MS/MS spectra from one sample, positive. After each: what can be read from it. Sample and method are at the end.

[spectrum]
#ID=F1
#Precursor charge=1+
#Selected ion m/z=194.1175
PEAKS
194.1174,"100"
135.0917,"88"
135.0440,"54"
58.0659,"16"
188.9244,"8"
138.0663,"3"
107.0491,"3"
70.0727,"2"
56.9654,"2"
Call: Tentative composition C11H16NO2+. Eluted at 0.6 min.

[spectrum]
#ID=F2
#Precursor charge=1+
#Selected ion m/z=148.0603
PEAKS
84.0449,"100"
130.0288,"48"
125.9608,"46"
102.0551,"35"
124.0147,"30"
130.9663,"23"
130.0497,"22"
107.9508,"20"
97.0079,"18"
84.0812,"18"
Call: [M+H]+ of C5H9NO4, probably glutamic acid, NC(CCC(=O)O)C(=O)O. Eluted at 0.6 min.

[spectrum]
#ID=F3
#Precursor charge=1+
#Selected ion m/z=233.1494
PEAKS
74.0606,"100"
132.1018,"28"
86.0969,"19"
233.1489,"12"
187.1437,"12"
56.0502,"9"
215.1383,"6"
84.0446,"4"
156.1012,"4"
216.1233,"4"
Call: Likely formula C10H20N2O4 ([M+H]+, ion C10H21N2O4+). Class: Carboxylic acids and derivatives. Eluted at 0.6 min.
Annotated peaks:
- 233.1489 C10H21N2O4+ precursor
- 216.1233 C10H18NO4+ loss of NH3
- 215.1383 C10H19N2O3+ loss of H2O
- 187.1437 C9H19N2O2+ loss of CH2O2
- 156.1012 C8H14NO2+ loss of C2H7NO2
- 132.1018 C6H14NO2+ loss of C4H7NO2
- 86.0969 C5H12N+ loss of C5H9NO4
- 84.0446 C4H6NO+ loss of C6H15NO3
- 74.0606 C3H8NO+ loss of C7H13NO3
- 56.0502 C3H6N+ loss of C7H15NO4
Chance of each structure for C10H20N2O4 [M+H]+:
- 0.30 Threonylleucine, CC(C)CC(NC(=O)C(N)C(C)O)C(=O)O
- 0.10 Thr-Ile, CCC(C)C(NC(=O)C(N)C(C)O)C(=O)O
- 0.60 none of these

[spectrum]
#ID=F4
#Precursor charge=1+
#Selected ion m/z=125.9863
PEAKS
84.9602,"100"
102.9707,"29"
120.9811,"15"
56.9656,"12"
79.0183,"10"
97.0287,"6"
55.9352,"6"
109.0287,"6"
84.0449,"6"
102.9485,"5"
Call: Probably not a sample metabolite as such: calcium adduct ion, CaC3H4NO2+. Eluted at 0.6 min.

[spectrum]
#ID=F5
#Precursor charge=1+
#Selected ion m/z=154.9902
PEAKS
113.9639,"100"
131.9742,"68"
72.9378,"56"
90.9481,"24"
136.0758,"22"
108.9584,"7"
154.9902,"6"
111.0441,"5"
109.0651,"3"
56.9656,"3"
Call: Likely inorganic or metal-containing ion. Eluted at 0.6 min.

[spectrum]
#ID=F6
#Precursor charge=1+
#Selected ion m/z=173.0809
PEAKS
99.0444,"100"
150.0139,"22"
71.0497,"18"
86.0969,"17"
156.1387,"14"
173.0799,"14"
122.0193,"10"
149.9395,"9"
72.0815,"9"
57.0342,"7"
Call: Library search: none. Formula: undetermined. Low-mass fragments fit 99.0444 C5H7O2+, 71.0497 C4H7O+. Eluted at 0.6 min.

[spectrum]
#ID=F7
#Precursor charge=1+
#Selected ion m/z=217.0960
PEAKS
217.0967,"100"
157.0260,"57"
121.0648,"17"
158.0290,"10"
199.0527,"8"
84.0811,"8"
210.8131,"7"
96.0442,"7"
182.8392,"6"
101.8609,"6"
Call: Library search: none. Formula: undetermined. Low-mass fragments fit 121.0648 C8H9O+, 96.0442 C5H6NO+, 84.0811 C5H10N+. Eluted at 0.6 min.

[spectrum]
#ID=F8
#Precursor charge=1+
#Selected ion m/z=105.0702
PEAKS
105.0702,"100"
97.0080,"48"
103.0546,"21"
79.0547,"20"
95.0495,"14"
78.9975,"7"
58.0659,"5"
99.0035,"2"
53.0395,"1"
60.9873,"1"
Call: Ion formula C8H9+; adduct and structure open. Eluted at 0.7 min.

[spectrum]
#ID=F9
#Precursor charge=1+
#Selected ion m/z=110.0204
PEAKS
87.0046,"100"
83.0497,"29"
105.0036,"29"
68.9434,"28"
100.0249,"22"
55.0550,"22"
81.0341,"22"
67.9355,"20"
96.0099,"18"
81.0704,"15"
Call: Probably not a sample metabolite as such: magnesium adduct ion, MgC2H4N3O+. A better scan would help confirm this. Eluted at 0.7 min.

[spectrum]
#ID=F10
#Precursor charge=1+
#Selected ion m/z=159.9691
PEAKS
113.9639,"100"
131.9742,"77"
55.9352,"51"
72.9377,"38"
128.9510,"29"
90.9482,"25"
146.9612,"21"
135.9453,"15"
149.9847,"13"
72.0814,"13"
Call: Likely inorganic or metal-containing ion. Eluted at 0.7 min.

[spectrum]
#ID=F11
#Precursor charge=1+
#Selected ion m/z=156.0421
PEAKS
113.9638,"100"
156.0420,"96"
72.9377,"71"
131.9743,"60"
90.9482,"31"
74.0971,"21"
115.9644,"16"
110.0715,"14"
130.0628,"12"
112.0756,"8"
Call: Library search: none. Formula: undetermined. Eluted at 0.8 min.

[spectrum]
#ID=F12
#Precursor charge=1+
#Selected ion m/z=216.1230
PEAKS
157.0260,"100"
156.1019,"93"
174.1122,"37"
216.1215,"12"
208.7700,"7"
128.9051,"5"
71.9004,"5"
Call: Tentative composition C10H18NO4+. Eluted at 1.0 min.
Annotated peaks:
- 216.1215 C10H18NO4+ precursor
- 174.1122 C8H16NO3+ loss of C2H2O
- 156.1019 C8H14NO2+ loss of C2H4O2

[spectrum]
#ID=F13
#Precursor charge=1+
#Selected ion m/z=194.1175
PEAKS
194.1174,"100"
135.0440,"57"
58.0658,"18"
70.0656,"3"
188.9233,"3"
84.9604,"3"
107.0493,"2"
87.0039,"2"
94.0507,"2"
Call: Tentatively (4-carboxyphenyl)methyl-trimethylazanium, C[N+](C)(C)Cc1ccc(C(=O)O)cc1 (C11H16NO2, [M]+). Eluted at 1.1 min.
Annotated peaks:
- 194.1174 C11H16NO2+ precursor
- 135.0440 C8H7O2+ loss of C3H9N
- 107.0493 C7H7O+ loss of C4H9NO
- 70.0656 C4H8N+ loss of C7H8O2
- 58.0658 C3H8N+ loss of C8H8O2
Chance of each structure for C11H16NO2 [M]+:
- 0.57 (4-carboxyphenyl)methyl-trimethylazanium, C[N+](C)(C)Cc1ccc(C(=O)O)cc1
- 0.06 (3-carboxyphenyl)methyl-trimethylazanium, C[N+](C)(C)Cc1cccc(C(=O)O)c1
- 0.37 none of these

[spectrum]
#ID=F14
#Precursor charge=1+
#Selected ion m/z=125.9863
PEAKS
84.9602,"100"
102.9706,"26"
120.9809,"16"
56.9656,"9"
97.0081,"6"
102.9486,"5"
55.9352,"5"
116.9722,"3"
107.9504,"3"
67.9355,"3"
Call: Probably not a sample metabolite as such: calcium adduct ion, CaC3H4NO2+. Eluted at 1.1 min.

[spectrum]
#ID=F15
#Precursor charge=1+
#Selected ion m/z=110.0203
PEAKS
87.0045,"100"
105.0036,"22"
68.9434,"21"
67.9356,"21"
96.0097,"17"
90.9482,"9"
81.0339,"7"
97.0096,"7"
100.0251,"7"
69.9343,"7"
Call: Probably not a sample metabolite as such: magnesium adduct ion, MgC2H4N3O+. A better scan would help confirm this. Eluted at 1.2 min.

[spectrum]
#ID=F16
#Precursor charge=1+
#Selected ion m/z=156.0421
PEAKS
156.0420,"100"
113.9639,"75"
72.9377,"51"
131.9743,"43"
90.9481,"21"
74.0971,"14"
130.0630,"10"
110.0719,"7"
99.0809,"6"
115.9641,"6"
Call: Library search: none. Formula: undetermined. Eluted at 1.3 min.

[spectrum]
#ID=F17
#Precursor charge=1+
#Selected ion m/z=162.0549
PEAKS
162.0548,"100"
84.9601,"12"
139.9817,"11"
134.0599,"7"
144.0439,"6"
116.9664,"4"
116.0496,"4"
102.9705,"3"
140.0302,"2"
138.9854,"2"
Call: Tentative composition C9H8NO2+. Eluted at 1.4 min.

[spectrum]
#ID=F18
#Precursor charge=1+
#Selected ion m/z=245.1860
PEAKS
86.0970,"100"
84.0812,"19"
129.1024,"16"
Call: [M+H]+ of C12H24N2O3; a weak lead is Leucylleucine, CC(C)CC(N)C(=O)NC(CC(C)C)C(=O)O or something close to it. Class: Carboxylic acids and derivatives. Eluted at 1.5 min.
Annotated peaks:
- 129.1024 C6H13N2O+ loss of C6H12O2
- 86.0970 C5H12N+ loss of C7H13NO3
- 84.0812 C5H10N+ loss of C7H15NO3
Chance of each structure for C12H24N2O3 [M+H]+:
- 0.12 Leucylleucine, CC(C)CC(N)C(=O)NC(CC(C)C)C(=O)O
- 0.06 Isoleucylisoleucine, CCC(C)C(N)C(=O)NC(C(=O)O)C(C)CC
- 0.06 H-Leu-Ile-OH, CCC(C)C(NC(=O)C(N)CC(C)C)C(=O)O
- 0.03 H-Ile-Leu-OH, CCC(C)C(N)C(=O)NC(CC(C)C)C(=O)O
- 0.73 none of these

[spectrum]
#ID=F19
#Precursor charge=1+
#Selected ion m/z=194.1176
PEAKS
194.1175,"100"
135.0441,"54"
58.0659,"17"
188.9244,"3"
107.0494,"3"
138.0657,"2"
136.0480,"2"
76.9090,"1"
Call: Tentatively (4-carboxyphenyl)methyl-trimethylazanium, C[N+](C)(C)Cc1ccc(C(=O)O)cc1 (C11H16NO2, [M]+). Eluted at 1.6 min.
Annotated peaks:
- 194.1175 C11H16NO2+ precursor
- 135.0441 C8H7O2+ loss of C3H9N
- 107.0494 C7H7O+ loss of C4H9NO
- 58.0659 C3H8N+ loss of C8H8O2
Chance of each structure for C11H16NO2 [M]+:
- 0.58 (4-carboxyphenyl)methyl-trimethylazanium, C[N+](C)(C)Cc1ccc(C(=O)O)cc1
- 0.06 (3-carboxyphenyl)methyl-trimethylazanium, C[N+](C)(C)Cc1cccc(C(=O)O)c1
- 0.36 none of these

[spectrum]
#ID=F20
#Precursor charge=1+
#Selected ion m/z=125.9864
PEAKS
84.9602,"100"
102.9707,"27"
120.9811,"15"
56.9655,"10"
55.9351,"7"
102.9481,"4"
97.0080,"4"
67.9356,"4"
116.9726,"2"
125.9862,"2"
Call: Probably not a sample metabolite as such: calcium adduct ion, CaC3H4NO2+. Eluted at 1.6 min.

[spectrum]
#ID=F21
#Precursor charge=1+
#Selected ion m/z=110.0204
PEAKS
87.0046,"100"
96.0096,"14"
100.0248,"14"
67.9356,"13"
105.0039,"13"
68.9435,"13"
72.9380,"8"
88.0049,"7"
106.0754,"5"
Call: Probably not a sample metabolite as such: magnesium adduct ion, MgC2H4N3O+. Eluted at 1.7 min.

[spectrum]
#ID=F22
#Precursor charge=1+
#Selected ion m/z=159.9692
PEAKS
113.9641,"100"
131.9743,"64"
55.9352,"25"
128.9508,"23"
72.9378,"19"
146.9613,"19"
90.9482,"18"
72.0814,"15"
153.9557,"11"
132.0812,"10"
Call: Likely inorganic or metal-containing ion. Eluted at 1.8 min.

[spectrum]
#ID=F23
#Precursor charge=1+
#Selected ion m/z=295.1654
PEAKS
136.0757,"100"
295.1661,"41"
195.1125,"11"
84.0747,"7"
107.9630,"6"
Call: Likely formula C15H22N2O4 ([M+H]+, ion C15H23N2O4+). Class: Carboxylic acids and derivatives. Eluted at 1.8 min.
Annotated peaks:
- 295.1661 C15H23N2O4+ precursor
- 195.1125 C10H15N2O2+ loss of C5H8O2
- 136.0757 C8H10NO+ loss of C7H13NO3

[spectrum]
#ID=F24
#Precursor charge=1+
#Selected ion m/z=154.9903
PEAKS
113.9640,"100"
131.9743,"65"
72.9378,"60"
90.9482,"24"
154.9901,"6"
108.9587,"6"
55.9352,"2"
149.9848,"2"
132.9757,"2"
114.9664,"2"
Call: Likely inorganic or metal-containing ion. Eluted at 1.9 min.

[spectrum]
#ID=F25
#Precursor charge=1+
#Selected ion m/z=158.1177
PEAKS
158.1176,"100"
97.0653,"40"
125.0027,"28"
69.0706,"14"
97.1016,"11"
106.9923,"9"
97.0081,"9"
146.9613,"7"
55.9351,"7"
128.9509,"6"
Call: Ion formula C8H16NO2+; adduct and structure open. A better scan would help confirm this. Eluted at 2.0 min.
Annotated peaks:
- 158.1176 C8H16NO2+ precursor
- 97.1016 C7H13+ loss of CH3NO2
- 97.0653 C6H9O+ loss of C2H7NO
- 69.0706 C5H9+ loss of C3H7NO2

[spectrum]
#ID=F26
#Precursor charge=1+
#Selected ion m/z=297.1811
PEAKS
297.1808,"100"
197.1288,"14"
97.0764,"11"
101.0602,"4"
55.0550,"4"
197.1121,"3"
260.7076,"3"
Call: Tentative composition C15H25N2O4+. Eluted at 2.0 min.
Annotated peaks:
- 297.1808 C15H25N2O4+ precursor
- 197.1288 C10H17N2O2+ loss of C5H8O2
- 101.0602 C5H9O2+ loss of C10H16N2O2
- 97.0764 C5H9N2+
- 55.0550 C4H7+

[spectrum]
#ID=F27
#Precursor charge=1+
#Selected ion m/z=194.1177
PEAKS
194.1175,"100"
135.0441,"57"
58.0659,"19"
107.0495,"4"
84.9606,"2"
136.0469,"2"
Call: Tentatively (4-carboxyphenyl)methyl-trimethylazanium, C[N+](C)(C)Cc1ccc(C(=O)O)cc1 (C11H16NO2, [M]+). Eluted at 2.1 min.
Annotated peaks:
- 194.1175 C11H16NO2+ precursor
- 135.0441 C8H7O2+ loss of C3H9N
- 107.0495 C7H7O+ loss of C4H9NO
- 58.0659 C3H8N+ loss of C8H8O2
Chance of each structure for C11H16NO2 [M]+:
- 0.58 (4-carboxyphenyl)methyl-trimethylazanium, C[N+](C)(C)Cc1ccc(C(=O)O)cc1
- 0.06 (3-carboxyphenyl)methyl-trimethylazanium, C[N+](C)(C)Cc1cccc(C(=O)O)c1
- 0.36 none of these

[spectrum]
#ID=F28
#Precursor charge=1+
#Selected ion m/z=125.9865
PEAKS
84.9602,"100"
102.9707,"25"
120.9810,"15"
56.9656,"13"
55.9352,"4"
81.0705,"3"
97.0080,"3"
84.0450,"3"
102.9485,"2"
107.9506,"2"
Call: Probably not a sample metabolite as such: calcium adduct ion, CaC3H4NO2+. Eluted at 2.1 min.

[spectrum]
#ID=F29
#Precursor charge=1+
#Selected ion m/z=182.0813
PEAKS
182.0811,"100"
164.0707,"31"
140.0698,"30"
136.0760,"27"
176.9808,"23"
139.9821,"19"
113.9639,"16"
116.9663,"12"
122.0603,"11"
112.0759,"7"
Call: Likely formula C9H11NO3 ([M+H]+, ion C9H12NO3+). Eluted at 2.2 min.
Annotated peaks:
- 182.0811 C9H12NO3+ precursor
- 164.0707 C9H10NO2+ loss of H2O
- 140.0698 C7H10NO2+ loss of C2H2O
- 136.0760 C8H10NO+ loss of CH2O2
- 122.0603 C7H8NO+ loss of C2H4O2
- 112.0759 C6H10NO+ loss of C3H2O2

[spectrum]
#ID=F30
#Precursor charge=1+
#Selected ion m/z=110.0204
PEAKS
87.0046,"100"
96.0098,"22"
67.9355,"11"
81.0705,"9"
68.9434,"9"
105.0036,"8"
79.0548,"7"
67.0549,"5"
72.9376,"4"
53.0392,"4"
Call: Probably not a sample metabolite as such: magnesium adduct ion, MgC2H4N3O+. Eluted at 2.2 min.

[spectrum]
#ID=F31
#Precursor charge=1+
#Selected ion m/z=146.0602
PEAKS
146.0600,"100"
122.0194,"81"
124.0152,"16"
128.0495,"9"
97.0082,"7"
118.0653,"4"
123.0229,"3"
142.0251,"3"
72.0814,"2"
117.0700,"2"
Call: Ion formula C9H8NO+; adduct and structure open. Eluted at 2.2 min.

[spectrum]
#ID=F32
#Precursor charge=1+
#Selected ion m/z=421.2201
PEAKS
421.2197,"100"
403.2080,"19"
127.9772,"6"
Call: Tentative composition C21H34NaO7+. A better scan would help confirm this. Eluted at 2.3 min.

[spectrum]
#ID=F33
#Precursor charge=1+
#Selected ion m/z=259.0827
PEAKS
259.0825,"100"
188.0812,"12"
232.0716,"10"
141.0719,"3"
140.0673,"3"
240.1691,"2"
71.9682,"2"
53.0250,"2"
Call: Likely formula C12H10N4O3 ([M+H]+, ion C12H11N4O3+). Class: Pteridines and derivatives. A better scan would help confirm this. Eluted at 2.3 min.
Annotated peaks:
- 259.0825 C12H11N4O3+ precursor
- 232.0716 C11H10N3O3+ loss of HCN
- 188.0812 C10H10N3O+ loss of C2HNO2
Chance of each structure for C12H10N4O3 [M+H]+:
- 0.09 8-methoxy-7-methyl-1H-benzo[g]pteridine-2,4-dione, COc1cc2nc3[nH]c(=O)[nH]c(=O)c3nc2cc1C
- 0.06 11-hydroxylumichrome, Cc1cc2nc3[nH]c(=O)[nH]c(=O)c3nc2cc1CO
- 0.85 none of these

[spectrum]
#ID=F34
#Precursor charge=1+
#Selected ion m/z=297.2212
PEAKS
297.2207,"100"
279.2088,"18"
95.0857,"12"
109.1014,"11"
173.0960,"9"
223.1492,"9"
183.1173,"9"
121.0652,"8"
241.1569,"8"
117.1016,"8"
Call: Ion formula C21H29O+; adduct and structure open. Eluted at 2.3 min.
Annotated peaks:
- 297.2207 C21H29O+ precursor
- 223.1492 C17H19+ loss of C4H10O
- 183.1173 C14H15+ loss of C7H14O
- 173.0960 C12H13O+ loss of C9H16
- 121.0652 C8H9O+ loss of C13H20
- 109.1014 C8H13+ loss of C13H16O
- 95.0857 C7H11+
Chance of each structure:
- 0.16 C=CC1CCC2C3CCc4cc(OC)ccc4C3CCC12C as [M+H]+
- 0.05 C=C(C)CCC1C(=C)CCC2c3ccc(OC)cc3CCC12 as [M+H]+
- 0.03 Alfaxalone, CC(=O)C1CCC2C3CCC4CC(O)CCC4(C)C3C(=O)CC12C as [M+H-2H2O]+
- 0.76 none of these

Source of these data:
Species: Rattus norvegicus
Acquired on: Q Exactive
Preparation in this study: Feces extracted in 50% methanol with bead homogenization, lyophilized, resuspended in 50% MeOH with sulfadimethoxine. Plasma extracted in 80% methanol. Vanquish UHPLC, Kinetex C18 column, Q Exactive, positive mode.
Run details: material: feces; method: C18 reverse phase, positive mode, Q Exactive; treatment: prebiotic diet (GOS and polydextrose); latitude and longitude as deposited: 42.06 N, 87.67 W; strain: Sprague Dawley; time: time point 3; sleep: sleep deprivation; extract: methanol-water methanol-water (1:1)
Title: ONR Primary - Stool and Plasma
Tags: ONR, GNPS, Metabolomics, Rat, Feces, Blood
